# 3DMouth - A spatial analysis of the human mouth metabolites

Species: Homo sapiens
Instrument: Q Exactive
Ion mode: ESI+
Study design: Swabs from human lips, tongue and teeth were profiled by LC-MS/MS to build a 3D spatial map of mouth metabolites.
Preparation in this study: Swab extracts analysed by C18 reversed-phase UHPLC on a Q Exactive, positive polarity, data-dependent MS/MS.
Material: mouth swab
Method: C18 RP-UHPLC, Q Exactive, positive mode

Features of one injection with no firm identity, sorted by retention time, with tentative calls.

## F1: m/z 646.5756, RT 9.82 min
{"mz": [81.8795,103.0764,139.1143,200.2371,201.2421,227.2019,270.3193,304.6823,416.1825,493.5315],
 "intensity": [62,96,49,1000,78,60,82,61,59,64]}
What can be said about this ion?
Candidate ion formulas, none certain: C41H76NO4+ (score 0.46, explains 63%). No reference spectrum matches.

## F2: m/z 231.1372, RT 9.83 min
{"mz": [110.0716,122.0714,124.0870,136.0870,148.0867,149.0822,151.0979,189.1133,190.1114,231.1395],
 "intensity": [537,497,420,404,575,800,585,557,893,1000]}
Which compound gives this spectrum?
No confident formula. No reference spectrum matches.

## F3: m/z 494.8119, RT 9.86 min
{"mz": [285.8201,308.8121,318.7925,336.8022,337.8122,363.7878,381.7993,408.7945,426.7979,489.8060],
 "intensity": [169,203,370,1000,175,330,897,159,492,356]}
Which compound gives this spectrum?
Reads as inorganic or metal-containing ion.

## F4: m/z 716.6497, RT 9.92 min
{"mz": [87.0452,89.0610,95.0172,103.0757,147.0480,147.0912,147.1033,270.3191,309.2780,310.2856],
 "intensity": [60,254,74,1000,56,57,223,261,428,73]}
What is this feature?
By mass alone: 89.0610 C4H9O2+, 87.0452 C4H7O2+. Commonly read as 89.0610 (polyethylene glycol unit), though other structures fit. No confident formula. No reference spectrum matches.

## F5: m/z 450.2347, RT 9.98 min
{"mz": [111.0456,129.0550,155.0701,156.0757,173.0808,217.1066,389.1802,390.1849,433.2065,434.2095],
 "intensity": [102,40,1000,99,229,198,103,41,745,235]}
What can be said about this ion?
Likely 1,4,7,14,17,20-hexaoxacyclohexacosane-8,13,21,26-tetrone, O=C1CCCCC(=O)OCCOCCOC(=O)CCCCC(=O)OCCOCCO1 (C20H32O10, [M+NH4]+).
Peak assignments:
  111.0456: C6H7O2+
  155.0701: C8H11O3+
  173.0808: C8H13O4+
  217.1066: C10H17O5+
  389.1802: C18H29O9+
  433.2065: C20H33O10+
Chance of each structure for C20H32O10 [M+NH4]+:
  1,4,7,14,17,20-hexaoxacyclohexacosane-8,13,21,26-tetrone, O=C1CCCCC(=O)OCCOCCOC(=O)CCCCC(=O)OCCOCCO1, p=0.74
  other, p=0.26

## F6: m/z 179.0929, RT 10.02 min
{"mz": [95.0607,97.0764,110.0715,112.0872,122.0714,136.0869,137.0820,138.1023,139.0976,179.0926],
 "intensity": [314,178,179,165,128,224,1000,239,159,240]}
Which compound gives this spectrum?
Likely formula C8H10N4O ([M+H]+, ion C8H11N4O+).
Peak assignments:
  95.0607: C5H7N2+
  97.0764: C5H9N2+
  110.0715: C5H8N3+
  112.0872: C5H10N3+
  122.0714: C6H8N3+
  136.0869: C7H10N3+
  137.0820: C6H9N4+
  179.0926: C8H11N4O+ (precursor)

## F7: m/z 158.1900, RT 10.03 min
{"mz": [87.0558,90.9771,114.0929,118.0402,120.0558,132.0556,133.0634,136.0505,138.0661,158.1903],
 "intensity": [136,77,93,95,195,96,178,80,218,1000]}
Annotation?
No confident formula. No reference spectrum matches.

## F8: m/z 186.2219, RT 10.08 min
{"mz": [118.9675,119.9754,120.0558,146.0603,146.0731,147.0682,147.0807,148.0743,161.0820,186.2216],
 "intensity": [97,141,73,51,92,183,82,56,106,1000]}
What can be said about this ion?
Tentative composition C12H28N+. Possibly formed in the source.
